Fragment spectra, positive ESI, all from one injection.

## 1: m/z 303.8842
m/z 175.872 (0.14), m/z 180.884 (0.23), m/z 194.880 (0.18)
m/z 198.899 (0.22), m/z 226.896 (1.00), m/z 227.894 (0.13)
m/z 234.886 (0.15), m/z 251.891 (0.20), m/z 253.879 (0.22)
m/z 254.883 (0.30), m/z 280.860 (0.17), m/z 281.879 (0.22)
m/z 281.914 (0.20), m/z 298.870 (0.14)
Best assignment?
Ion formula probably C4H5Cl2KNO6S+. This scan alone may not settle the call. Retention time: 10.9 min.

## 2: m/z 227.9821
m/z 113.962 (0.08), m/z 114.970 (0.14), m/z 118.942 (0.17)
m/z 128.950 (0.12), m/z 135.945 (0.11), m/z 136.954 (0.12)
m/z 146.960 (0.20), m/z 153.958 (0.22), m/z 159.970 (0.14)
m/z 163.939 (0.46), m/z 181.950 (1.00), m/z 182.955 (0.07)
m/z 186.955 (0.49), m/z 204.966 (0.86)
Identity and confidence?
Reads as inorganic or metal-containing ion. Confidence 0.80. Retention time: 10.9 min.

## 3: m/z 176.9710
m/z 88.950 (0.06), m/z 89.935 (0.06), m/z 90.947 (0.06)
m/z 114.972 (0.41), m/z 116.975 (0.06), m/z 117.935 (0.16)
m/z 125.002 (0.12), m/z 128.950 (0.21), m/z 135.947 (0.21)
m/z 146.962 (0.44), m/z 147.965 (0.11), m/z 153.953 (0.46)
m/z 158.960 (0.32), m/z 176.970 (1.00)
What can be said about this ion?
Reads as inorganic or metal-containing ion. Confidence 0.80. Retention time: 10.9 min.

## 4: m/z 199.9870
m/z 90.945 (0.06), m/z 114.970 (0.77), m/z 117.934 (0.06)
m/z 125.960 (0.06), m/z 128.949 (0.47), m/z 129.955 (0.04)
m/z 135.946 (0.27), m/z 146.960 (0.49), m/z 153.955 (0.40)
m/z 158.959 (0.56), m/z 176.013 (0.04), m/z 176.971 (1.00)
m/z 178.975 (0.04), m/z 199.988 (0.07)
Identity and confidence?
Reads as inorganic or metal-containing ion. Confidence 0.80. Retention time: 10.9 min.

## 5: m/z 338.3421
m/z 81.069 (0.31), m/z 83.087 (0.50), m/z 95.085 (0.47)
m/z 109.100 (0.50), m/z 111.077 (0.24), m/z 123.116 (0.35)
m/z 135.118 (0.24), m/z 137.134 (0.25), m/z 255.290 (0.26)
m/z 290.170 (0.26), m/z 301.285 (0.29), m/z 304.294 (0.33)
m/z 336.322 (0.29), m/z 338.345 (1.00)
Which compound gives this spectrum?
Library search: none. Formula: undetermined. Small ions: 123.116 C9H15+, 109.100 C8H13+, 95.085 C7H11+, 81.069 C6H9+. Retention time: 11.8 min.

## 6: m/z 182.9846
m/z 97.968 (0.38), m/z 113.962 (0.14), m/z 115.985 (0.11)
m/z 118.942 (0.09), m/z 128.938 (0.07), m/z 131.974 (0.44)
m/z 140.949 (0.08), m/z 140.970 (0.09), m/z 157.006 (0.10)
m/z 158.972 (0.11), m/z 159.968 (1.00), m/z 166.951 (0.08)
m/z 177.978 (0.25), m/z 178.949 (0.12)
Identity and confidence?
Reads as inorganic or metal-containing ion. Confidence 0.80. Retention time: 11.3 min.

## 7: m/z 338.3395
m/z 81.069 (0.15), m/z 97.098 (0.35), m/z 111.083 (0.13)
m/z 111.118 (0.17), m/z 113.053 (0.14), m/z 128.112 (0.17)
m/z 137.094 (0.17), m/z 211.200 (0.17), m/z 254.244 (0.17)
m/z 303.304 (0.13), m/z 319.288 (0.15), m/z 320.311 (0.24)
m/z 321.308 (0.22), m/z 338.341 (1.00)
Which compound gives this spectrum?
Ion formula probably C22H44NO+. This scan alone may not settle the call. Some main peaks are unassigned, so the spectrum may be mixed. Retention time: 11.8 min.

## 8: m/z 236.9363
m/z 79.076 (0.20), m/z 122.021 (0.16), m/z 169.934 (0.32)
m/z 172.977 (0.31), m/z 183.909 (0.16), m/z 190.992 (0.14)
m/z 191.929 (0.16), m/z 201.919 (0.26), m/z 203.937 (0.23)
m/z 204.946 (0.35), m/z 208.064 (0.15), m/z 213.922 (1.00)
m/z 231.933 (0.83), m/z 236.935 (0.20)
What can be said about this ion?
Reads as inorganic or metal-containing ion. Confidence 0.80. Retention time: 11.2 min.

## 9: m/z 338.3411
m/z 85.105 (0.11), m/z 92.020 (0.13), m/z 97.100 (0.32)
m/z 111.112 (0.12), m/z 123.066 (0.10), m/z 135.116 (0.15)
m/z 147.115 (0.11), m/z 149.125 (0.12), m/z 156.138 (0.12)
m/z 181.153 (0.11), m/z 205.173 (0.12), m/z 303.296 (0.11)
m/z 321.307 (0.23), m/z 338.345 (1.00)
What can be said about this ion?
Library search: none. Formula: undetermined. Small ions: 156.138 C9H18NO+, 135.116 C10H15+, 97.100 C7H13+. Retention time: 11.9 min.

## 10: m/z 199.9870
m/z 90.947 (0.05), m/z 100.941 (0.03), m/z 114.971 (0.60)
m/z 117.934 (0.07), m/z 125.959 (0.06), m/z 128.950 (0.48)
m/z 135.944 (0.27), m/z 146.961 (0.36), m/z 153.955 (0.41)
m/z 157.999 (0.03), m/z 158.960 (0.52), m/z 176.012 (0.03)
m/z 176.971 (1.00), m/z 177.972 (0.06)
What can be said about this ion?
Reads as inorganic or metal-containing ion. Confidence 0.80. Retention time: 10.9 min.

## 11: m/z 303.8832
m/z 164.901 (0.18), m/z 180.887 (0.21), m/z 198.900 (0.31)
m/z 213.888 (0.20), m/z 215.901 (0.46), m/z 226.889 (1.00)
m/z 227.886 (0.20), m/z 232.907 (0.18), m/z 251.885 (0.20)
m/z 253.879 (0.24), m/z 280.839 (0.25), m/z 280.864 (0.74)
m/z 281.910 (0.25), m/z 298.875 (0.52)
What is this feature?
Ion formula probably C4H5Cl2KNO6S+. This scan alone may not settle the call. Retention time: 11.0 min.

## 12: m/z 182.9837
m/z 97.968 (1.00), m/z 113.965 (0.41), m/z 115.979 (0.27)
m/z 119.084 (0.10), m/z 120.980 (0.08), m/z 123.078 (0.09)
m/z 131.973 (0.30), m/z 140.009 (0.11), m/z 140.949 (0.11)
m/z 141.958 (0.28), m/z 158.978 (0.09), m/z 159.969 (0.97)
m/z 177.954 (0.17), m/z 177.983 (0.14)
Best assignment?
Reads as inorganic or metal-containing ion. Confidence 0.80. Retention time: 11.3 min.

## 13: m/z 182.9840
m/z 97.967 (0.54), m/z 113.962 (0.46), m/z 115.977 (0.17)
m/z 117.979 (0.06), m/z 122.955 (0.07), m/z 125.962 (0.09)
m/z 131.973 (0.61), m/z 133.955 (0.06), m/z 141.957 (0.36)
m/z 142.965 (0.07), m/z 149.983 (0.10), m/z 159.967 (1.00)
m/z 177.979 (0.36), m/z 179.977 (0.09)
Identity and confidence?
Reads as inorganic or metal-containing ion. Confidence 0.80. Retention time: 11.2 min.

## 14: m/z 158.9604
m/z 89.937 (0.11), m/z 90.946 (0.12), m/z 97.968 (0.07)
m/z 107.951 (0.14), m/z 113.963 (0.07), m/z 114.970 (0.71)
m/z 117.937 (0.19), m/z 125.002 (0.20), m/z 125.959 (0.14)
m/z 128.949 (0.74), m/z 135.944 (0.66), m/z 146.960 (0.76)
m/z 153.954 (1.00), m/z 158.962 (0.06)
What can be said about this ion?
Reads as inorganic or metal-containing ion. Confidence 0.80. Retention time: 10.9 min.

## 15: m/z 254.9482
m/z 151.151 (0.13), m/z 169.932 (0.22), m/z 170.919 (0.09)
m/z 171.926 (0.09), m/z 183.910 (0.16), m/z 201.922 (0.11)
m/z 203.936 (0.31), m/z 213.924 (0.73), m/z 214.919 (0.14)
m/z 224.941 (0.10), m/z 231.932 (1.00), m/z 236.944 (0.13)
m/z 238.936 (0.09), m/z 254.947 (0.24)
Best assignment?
Reads as inorganic or metal-containing ion. Confidence 0.80. Retention time: 10.9 min.

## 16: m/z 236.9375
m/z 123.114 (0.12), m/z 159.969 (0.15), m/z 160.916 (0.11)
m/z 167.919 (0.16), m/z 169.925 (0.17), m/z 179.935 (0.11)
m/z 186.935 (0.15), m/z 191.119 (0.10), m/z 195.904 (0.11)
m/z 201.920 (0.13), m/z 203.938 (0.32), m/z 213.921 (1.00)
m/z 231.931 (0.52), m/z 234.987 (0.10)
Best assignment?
Reads as inorganic or metal-containing ion. This scan alone may not settle the call. Confidence 0.78. Retention time: 11.1 min.

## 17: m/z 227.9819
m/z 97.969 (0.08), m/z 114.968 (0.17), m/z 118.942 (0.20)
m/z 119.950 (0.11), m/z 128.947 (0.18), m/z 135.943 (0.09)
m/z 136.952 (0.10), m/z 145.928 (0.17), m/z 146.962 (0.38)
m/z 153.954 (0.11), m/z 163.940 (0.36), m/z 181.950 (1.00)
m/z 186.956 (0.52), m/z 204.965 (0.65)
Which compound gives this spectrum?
Reads as inorganic or metal-containing ion. Confidence 0.80. Retention time: 10.9 min.

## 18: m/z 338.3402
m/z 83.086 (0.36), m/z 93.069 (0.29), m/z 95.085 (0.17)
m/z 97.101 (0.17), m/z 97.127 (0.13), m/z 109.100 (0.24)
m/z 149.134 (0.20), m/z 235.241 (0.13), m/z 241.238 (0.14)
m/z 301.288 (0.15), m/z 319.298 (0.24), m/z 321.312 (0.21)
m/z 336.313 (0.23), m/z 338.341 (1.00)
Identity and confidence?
Ion formula probably C22H44NO+. This scan alone may not settle the call. Retention time: 11.8 min.

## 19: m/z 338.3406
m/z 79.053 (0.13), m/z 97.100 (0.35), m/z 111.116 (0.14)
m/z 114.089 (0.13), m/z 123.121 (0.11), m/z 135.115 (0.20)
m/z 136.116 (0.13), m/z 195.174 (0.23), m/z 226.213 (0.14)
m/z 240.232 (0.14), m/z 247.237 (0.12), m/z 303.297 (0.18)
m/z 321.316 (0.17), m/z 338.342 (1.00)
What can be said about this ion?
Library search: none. Formula candidates: C22H44NO+ (44% of fragment height). Top candidate: [M+H]+ of C22H43NO. Assuming C22H44NO+: peaks explained: 240.232 C15H30NO+, 226.213 C14H28NO+, 195.174 C13H23O+, 135.115 C10H15+, 111.116 C8H15+, 97.100 C7H13+, 79.053 C6H7+. Retention time: 11.9 min.

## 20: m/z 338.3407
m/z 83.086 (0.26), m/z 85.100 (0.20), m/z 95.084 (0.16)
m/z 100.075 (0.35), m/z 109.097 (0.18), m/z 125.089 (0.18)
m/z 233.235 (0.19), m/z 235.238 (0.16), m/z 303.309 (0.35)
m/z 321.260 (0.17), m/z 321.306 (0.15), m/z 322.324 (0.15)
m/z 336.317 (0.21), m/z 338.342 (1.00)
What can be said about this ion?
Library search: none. Formula: undetermined. Small ions: 85.100 C6H13+, 83.086 C6H11+. Retention time: 11.9 min.

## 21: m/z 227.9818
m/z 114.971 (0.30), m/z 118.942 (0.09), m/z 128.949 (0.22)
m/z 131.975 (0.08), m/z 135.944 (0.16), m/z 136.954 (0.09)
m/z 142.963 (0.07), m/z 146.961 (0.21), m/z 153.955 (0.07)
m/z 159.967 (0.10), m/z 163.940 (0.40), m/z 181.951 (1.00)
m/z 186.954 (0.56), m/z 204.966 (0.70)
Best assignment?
Reads as inorganic or metal-containing ion. Confidence 0.80. Retention time: 10.9 min.

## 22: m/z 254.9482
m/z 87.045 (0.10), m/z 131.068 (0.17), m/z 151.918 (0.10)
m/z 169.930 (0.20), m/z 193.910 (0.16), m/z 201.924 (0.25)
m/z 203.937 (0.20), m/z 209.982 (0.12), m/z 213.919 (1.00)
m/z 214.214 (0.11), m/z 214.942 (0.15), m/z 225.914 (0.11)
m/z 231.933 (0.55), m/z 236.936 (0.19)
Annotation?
Reads as inorganic or metal-containing ion. Confidence 0.80. Retention time: 11.0 min.

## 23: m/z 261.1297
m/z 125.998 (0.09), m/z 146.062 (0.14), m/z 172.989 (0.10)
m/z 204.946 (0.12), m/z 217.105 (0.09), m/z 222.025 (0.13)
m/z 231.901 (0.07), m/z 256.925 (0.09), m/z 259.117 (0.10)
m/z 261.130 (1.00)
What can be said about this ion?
Ion formula probably C10H22NaO6+. This ion alone may not settle the call. Retention time: 11.3 min.

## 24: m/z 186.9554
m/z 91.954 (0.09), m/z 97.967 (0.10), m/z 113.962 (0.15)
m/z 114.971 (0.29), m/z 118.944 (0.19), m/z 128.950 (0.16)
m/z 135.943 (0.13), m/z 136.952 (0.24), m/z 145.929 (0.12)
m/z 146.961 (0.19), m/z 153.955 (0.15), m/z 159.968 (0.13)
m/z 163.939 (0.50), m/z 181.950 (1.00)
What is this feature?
Reads as inorganic or metal-containing ion. Confidence 0.80. Retention time: 10.9 min.

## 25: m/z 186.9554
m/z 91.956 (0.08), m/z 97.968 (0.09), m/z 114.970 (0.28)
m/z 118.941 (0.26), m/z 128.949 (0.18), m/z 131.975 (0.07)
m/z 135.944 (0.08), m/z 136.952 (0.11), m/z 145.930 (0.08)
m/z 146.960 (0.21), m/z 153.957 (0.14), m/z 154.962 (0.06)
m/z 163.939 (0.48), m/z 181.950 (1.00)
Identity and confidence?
Reads as inorganic or metal-containing ion. Confidence 0.80. Retention time: 10.9 min.

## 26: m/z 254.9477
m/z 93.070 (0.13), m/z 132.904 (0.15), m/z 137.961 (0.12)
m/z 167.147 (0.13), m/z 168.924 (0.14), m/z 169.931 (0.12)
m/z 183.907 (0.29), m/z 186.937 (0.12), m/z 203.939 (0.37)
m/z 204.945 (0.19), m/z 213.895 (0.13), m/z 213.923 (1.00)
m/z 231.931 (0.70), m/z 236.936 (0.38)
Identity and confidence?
Reads as inorganic or metal-containing ion. Confidence 0.80. Retention time: 11.0 min.

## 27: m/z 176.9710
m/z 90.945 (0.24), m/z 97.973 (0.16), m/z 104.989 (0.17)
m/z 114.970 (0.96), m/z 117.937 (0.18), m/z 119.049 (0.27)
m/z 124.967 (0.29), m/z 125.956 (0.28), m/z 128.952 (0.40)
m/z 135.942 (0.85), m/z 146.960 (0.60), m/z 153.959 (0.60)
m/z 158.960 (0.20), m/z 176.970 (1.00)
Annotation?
Reads as inorganic or metal-containing ion. Confidence 0.80. Retention time: 11.1 min.

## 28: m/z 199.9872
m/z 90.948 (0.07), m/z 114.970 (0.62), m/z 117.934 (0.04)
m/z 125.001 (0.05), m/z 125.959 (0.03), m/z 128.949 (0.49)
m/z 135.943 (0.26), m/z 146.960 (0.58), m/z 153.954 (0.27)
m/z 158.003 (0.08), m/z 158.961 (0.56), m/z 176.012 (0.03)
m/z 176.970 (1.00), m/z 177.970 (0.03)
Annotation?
Reads as inorganic or metal-containing ion. Confidence 0.80. Retention time: 10.9 min.

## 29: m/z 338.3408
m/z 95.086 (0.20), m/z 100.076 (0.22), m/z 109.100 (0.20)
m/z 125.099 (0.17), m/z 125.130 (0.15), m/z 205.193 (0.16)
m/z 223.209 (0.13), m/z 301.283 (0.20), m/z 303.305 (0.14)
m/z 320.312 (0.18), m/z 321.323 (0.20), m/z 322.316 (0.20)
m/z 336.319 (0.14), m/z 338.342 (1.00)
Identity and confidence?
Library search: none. Formula: undetermined. Small ions: 109.100 C8H13+, 100.076 C5H10NO+. Retention time: 11.9 min.

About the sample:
Species: Homo sapiens
Acquired on: maXis
Extract: 90% ethanol
Method: RP C18 LC-MS/MS positive, maXis qTOF
Material: feces (swab extract)
Title: AMG 500 antibiotics 09222016
